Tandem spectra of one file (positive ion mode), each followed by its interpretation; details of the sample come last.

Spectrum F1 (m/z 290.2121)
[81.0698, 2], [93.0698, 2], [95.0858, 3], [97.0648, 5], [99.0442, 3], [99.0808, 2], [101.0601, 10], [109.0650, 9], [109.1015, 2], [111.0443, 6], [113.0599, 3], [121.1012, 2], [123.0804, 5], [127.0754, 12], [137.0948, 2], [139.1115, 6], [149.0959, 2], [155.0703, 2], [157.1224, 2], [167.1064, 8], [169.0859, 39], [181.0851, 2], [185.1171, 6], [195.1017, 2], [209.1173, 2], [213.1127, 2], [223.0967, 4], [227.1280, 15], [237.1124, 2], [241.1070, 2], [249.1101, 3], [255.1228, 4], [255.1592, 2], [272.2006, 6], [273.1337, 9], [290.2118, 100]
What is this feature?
Ion formula probably C18H28NO2+. tR 5.4 min.

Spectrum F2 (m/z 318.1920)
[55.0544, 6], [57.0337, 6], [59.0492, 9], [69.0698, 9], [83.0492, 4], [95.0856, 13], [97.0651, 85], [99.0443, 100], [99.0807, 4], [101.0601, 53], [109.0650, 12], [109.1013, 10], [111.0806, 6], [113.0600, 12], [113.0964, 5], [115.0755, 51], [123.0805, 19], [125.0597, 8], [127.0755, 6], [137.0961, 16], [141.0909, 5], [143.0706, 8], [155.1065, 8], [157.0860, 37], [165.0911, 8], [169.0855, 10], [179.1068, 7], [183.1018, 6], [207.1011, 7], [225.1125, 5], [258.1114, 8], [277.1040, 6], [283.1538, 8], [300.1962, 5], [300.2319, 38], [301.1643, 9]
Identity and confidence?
Likely formula C15H24O6 ([M+NH4]+, ion C15H28NO6+). Confidence 0.88. tR 5.6 min.
Peak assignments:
301.1643 = C15H25O6+ loss of NH3
283.1538 = C15H23O5+ loss of H2O + NH3
225.1125 = C12H17O4+ loss of C3H11NO2
207.1011 = C12H15O3+
183.1018 = C10H15O3+
169.0855 = C9H13O3+
165.0911 = C10H13O2+
157.0860 = C8H13O3+
155.1065 = C9H15O2+
143.0706 = C7H11O3+
141.0909 = C8H13O2+
127.0755 = C7H11O2+
125.0597 = C7H9O2+
115.0755 = C6H11O2+
113.0964 = C7H13O+
113.0600 = C6H9O2+
111.0806 = C7H11O+
109.1013 = C8H13+
109.0650 = C7H9O+
101.0601 = C5H9O2+
99.0807 = C6H11O+
99.0443 = C5H7O2+
97.0651 = C6H9O+
95.0856 = C7H11+
83.0492 = C5H7O+
69.0698 = C5H9+
59.0492 = C3H7O+
57.0337 = C3H5O+
55.0544 = C4H7+

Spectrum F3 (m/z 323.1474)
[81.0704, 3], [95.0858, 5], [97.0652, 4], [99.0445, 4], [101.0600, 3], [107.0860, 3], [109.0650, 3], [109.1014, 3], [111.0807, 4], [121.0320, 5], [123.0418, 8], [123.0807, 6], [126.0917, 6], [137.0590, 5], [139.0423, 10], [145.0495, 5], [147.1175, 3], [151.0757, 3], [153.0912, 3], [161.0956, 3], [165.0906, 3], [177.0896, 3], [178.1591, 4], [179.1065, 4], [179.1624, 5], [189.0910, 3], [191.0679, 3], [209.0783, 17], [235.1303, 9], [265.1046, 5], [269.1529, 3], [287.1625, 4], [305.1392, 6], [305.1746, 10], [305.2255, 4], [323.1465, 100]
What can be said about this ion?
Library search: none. Formula: undetermined. Losses from the precursor: C6H10O4 to 177.0896. Small ions: 151.0757 C9H11O2+, 147.1175 C11H15+, 126.0917 C7H12NO+, 111.0807 C7H11O+, 109.1014 C8H13+, 109.0650 C7H9O+, 107.0860 C8H11+, 101.0600 C5H9O2+, 99.0445 C5H7O2+, 97.0652 C6H9O+, 95.0858 C7H11+, 81.0704 C6H9+. tR 5.6 min.

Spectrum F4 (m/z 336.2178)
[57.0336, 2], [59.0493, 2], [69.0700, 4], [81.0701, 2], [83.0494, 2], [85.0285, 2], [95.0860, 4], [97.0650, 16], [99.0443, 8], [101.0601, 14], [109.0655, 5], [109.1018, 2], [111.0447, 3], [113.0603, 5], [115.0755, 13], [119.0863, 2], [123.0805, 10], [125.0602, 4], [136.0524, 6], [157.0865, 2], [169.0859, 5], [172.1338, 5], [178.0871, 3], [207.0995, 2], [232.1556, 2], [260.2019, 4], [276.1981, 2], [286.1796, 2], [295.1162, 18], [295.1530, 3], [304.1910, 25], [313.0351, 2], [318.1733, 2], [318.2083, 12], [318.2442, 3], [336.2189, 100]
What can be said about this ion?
Likely formula C19H29NO4 ([M+H]+, ion C19H30NO4+). Confidence 0.83. tR 5.5 min.
Peak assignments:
336.2189 = C19H30NO4+ precursor
304.1910 = C18H26NO3+ loss of CH4O
286.1796 = C18H24NO2+ loss of CH6O2
260.2019 = C17H26NO+ loss of C2H4O3
232.1556 = C11H22NO4+
178.0871 = C10H12NO2+
172.1338 = C9H18NO2+
169.0859 = C9H13O3+
157.0865 = C8H13O3+
136.0524 = C8H8O2+•
125.0602 = C7H9O2+
119.0863 = C9H11+
115.0755 = C6H11O2+
113.0603 = C6H9O2+
111.0447 = C6H7O2+
109.1018 = C8H13+
109.0655 = C7H9O+
101.0601 = C5H9O2+
99.0443 = C5H7O2+
97.0650 = C6H9O+
95.0860 = C7H11+
85.0285 = C4H5O2+
83.0494 = C5H7O+
81.0701 = C6H9+
69.0700 = C5H9+
59.0493 = C3H7O+
57.0336 = C3H5O+

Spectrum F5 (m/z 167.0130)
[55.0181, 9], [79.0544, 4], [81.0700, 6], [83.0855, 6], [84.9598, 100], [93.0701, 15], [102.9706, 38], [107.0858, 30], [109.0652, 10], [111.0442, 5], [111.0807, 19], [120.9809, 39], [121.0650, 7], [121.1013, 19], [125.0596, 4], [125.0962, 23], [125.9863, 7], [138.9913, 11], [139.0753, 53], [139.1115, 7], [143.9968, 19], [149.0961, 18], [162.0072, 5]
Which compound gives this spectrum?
Likely inorganic or metal-containing ion. This scan alone may not settle the call. Confidence 0.78. tR 5.6 min.

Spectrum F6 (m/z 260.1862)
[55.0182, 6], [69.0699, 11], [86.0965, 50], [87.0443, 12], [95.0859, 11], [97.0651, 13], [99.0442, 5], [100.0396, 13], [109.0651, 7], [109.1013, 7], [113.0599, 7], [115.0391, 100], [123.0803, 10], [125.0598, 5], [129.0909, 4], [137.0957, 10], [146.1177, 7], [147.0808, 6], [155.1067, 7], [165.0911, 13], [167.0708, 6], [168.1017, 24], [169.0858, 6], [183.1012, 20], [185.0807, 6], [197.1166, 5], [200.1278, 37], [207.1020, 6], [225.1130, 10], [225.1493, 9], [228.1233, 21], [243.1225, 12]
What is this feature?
Ion formula probably C13H26NO4+. Confidence 0.77. tR 5.6 min.
Peak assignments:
225.1493 = C13H21O3+ loss of H2O + NH3
200.1278 = C10H18NO3+ loss of C3H8O
197.1166 = C11H17O3+ loss of C2H9NO
183.1012 = C10H15O3+ loss of C3H11NO
165.0911 = C10H13O2+ loss of C3H13NO2
155.1067 = C9H15O2+
147.0808 = C10H11O+
146.1177 = C7H16NO2+
129.0909 = C7H13O2+
125.0598 = C7H9O2+
115.0391 = C5H7O3+
113.0599 = C6H9O2+
109.1013 = C8H13+
109.0651 = C7H9O+
100.0396 = C4H6NO2+
99.0442 = C5H7O2+
97.0651 = C6H9O+
95.0859 = C7H11+
87.0443 = C4H7O2+
86.0965 = C5H12N+
69.0699 = C5H9+
55.0182 = C3H3O+

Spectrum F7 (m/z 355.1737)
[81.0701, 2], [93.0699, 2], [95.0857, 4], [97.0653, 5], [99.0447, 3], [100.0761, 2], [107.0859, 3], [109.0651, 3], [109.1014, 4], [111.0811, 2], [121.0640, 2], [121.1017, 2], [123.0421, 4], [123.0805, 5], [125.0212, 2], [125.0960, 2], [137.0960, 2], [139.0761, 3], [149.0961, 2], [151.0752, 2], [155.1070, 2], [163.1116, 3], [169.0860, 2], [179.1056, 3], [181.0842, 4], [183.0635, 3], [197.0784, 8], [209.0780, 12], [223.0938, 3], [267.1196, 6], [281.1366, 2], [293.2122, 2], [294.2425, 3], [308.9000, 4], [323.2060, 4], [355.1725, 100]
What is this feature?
Ion formula probably C16H28NaO7+. This scan alone may not settle the call. Confidence 0.79. tR 5.6 min.
Peak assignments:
355.1725 = C16H28NaO7+ precursor
281.1366 = C13H22NaO5+ loss of C3H6O2
267.1196 = C12H20NaO5+ loss of C4H8O2
223.0938 = C10H16NaO4+
209.0780 = C9H14NaO4+
197.0784 = C8H14NaO4+
183.0635 = C7H12NaO4+
181.0842 = C8H14NaO3+
169.0860 = C9H13O3+
163.1116 = C11H15O+
155.1070 = C9H15O2+
151.0752 = C9H11O2+
149.0961 = C10H13O+
139.0761 = C8H11O2+
125.0212 = C4H6NaO3+
123.0421 = C5H8NaO2+
121.0640 = C8H9O+
111.0811 = C7H11O+
109.1014 = C8H13+
109.0651 = C7H9O+
107.0859 = C8H11+
99.0447 = C5H7O2+
97.0653 = C6H9O+
95.0857 = C7H11+
93.0699 = C7H9+
81.0701 = C6H9+

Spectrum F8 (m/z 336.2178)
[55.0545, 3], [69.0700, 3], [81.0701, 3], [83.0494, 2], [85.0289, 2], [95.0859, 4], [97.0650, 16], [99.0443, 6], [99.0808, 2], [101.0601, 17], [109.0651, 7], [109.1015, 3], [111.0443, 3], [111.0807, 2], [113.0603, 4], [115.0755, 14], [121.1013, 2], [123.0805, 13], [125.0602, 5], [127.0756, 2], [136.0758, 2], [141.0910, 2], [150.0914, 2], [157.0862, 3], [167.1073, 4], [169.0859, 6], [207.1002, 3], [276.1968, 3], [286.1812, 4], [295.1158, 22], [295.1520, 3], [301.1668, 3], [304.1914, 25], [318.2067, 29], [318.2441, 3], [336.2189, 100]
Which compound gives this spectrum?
Likely formula C19H29NO4 ([M+H]+, ion C19H30NO4+). Confidence 0.85. tR 5.4 min.
Peak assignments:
336.2189 = C19H30NO4+ precursor
318.2067 = C19H28NO3+ loss of H2O
304.1914 = C18H26NO3+ loss of CH4O
286.1812 = C18H24NO2+ loss of CH6O2
276.1968 = C17H26NO2+ loss of C2H4O2
169.0859 = C9H13O3+
167.1073 = C10H15O2+
157.0862 = C8H13O3+
150.0914 = C9H12NO+
141.0910 = C8H13O2+
136.0758 = C8H10NO+
127.0756 = C7H11O2+
125.0602 = C7H9O2+
115.0755 = C6H11O2+
113.0603 = C6H9O2+
111.0807 = C7H11O+
111.0443 = C6H7O2+
109.1015 = C8H13+
109.0651 = C7H9O+
101.0601 = C5H9O2+
99.0808 = C6H11O+
99.0443 = C5H7O2+
97.0650 = C6H9O+
95.0859 = C7H11+
85.0289 = C4H5O2+
83.0494 = C5H7O+
81.0701 = C6H9+
69.0700 = C5H9+
55.0545 = C4H7+

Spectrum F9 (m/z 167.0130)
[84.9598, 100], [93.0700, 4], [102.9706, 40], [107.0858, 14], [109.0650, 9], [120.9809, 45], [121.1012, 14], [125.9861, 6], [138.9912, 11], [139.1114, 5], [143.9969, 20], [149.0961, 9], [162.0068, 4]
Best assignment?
Likely inorganic or metal-containing ion. This scan alone may not settle the call. Confidence 0.78. tR 5.2 min.

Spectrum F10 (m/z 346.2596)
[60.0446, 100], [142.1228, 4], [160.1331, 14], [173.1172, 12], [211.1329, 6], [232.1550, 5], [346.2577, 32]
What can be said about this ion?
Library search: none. Formula candidates: C18H36NO5+, score 0.80. If C18H36NO5+: peaks explained: 232.1550 C11H22NO4+, 173.1172 C9H17O3+, 160.1331 C8H18NO2+, 142.1228 C8H16NO+, 60.0446 C2H6NO+. tR 5.2 min.

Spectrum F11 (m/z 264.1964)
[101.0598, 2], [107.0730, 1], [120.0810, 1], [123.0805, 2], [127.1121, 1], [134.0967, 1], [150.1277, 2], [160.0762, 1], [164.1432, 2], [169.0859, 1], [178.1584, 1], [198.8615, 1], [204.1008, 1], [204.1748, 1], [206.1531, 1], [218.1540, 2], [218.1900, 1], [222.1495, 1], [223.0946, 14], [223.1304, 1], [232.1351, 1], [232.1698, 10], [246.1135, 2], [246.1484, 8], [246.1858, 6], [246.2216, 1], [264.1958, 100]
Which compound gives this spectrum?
Likely formula C16H25NO2 ([M+H]+, ion C16H26NO2+). Confidence 0.80. tR 5.2 min.
Peak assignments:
264.1958 = C16H26NO2+ precursor
246.1858 = C16H24NO+ loss of H2O
232.1698 = C15H22NO+ loss of CH4O
222.1495 = C13H20NO2+ loss of C3H6
218.1900 = C15H24N+ loss of CH2O2
218.1540 = C14H20NO+ loss of C2H6O
204.1748 = C14H22N+ loss of C2H4O2
178.1584 = C12H20N+ loss of C4H6O2
164.1432 = C11H18N+
150.1277 = C10H16N+
134.0967 = C9H12N+
127.1121 = C8H15O+
120.0810 = C8H10N+
101.0598 = C5H9O2+
Structure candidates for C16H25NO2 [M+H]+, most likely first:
Fawcettimine, CC1CC2CC(=O)C3CCCN4CCCC23C4(O)C1, p=19%
Lycodoline, CC1CC2CC(=O)C3CCCN4CCCC2(O)C34C1, p=10%
O=C1CC2CCCC3(O)N4CCCCC23C1CCC4, p=5%
none of these, p=66%

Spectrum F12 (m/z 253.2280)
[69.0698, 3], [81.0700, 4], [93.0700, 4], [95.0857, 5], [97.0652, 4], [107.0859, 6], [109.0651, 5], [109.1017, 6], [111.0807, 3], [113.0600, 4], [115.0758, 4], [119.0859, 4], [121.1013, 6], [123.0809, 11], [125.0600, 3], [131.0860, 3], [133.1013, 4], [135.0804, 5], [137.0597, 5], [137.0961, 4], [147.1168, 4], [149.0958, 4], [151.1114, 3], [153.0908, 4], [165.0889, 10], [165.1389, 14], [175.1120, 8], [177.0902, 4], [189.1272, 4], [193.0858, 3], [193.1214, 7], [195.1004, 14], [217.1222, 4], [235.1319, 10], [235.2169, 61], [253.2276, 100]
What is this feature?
Ion formula probably C15H29N2O+. Confidence 0.57. tR 5.2 min.
Peak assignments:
253.2276 = C15H29N2O+ precursor
235.2169 = C15H27N2+ loss of H2O
165.1389 = C10H17N2+ loss of C5H12O
151.1114 = C10H15O+
135.0804 = C9H11O+
133.1013 = C10H13+
131.0860 = C10H11+
119.0859 = C9H11+
111.0807 = C7H11O+
109.1017 = C8H13+
109.0651 = C7H9O+
107.0859 = C8H11+
97.0652 = C6H9O+
95.0857 = C7H11+
93.0700 = C7H9+
81.0700 = C6H9+
69.0698 = C5H9+

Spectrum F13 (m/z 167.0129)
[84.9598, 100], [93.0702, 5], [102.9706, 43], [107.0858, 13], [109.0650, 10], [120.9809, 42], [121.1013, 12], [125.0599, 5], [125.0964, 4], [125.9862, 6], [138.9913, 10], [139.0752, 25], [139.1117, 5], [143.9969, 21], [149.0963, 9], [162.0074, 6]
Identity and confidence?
Likely inorganic or metal-containing ion. This scan alone may not settle the call. Confidence 0.78. tR 5.4 min.

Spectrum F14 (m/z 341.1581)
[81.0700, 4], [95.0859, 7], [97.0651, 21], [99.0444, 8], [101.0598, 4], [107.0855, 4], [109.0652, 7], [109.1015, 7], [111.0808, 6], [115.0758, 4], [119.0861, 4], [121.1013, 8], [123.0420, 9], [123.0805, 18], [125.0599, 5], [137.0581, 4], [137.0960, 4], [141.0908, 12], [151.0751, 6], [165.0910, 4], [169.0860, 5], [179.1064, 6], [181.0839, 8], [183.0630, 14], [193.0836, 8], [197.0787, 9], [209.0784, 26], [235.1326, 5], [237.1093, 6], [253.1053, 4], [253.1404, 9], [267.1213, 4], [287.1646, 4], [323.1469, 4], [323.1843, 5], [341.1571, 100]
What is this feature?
Likely formula C15H26O7 ([M+Na]+, ion C15H26NaO7+). Confidence 0.74. tR 5.4 min.
Peak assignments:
341.1571 = C15H26NaO7+ precursor
323.1469 = C15H24NaO6+ loss of H2O
267.1213 = C12H20NaO5+ loss of C3H6O2
253.1404 = C12H22NaO4+ loss of C3H4O3
253.1053 = C11H18NaO5+ loss of C4H8O2
237.1093 = C11H18NaO4+
235.1326 = C14H19O3+
209.0784 = C9H14NaO4+
197.0787 = C8H14NaO4+
193.0836 = C9H14NaO3+
183.0630 = C7H12NaO4+
181.0839 = C8H14NaO3+
179.1064 = C11H15O2+
169.0860 = C9H13O3+
165.0910 = C10H13O2+
151.0751 = C9H11O2+
141.0908 = C8H13O2+
137.0581 = C6H10NaO2+
125.0599 = C7H9O2+
123.0420 = C5H8NaO2+
119.0861 = C9H11+
115.0758 = C6H11O2+
111.0808 = C7H11O+
109.1015 = C8H13+
109.0652 = C7H9O+
107.0855 = C8H11+
101.0598 = C5H9O2+
99.0444 = C5H7O2+
97.0651 = C6H9O+
95.0859 = C7H11+
81.0700 = C6H9+

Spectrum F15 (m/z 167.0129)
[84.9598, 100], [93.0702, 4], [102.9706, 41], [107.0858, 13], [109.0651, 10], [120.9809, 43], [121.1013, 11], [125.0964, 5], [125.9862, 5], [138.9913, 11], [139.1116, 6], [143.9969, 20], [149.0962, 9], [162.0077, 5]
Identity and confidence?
Likely inorganic or metal-containing ion. Confidence 0.80. tR 5.3 min.

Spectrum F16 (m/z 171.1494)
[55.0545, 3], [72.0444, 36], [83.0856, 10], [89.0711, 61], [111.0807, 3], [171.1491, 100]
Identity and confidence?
Tentatively 3-Cyclohexyl-1,1-dimethylurea, CN(C)C(=O)NC1CCCCC1 or a related isomer (C9H18N2O, [M+H]+). Confidence 0.57. tR 5.2 min.
Peak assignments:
171.1491 = C9H19N2O+ precursor
111.0807 = C7H11O+ loss of C2H8N2
89.0711 = C3H9N2O+ loss of C6H10
83.0856 = C6H11+ loss of C3H8N2O
72.0444 = C3H6NO+ loss of C6H13N
55.0545 = C4H7+
Structure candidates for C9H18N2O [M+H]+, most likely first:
3-Cyclohexyl-1,1-dimethylurea, CN(C)C(=O)NC1CCCCC1, p=33%
none of these, p=67%

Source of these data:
Listed for the study as a whole: environmental samples, Synechococcus
Acquired on: Q Exactive
Study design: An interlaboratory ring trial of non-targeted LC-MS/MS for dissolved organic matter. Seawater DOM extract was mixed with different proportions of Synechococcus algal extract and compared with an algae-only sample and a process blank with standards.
Method: positive mode, Q Exactive, MS2 DDA
Material: Synechococcus algae extract only
Title: DOM LCMS Interlab Ring Trial - Lab 2
Accession: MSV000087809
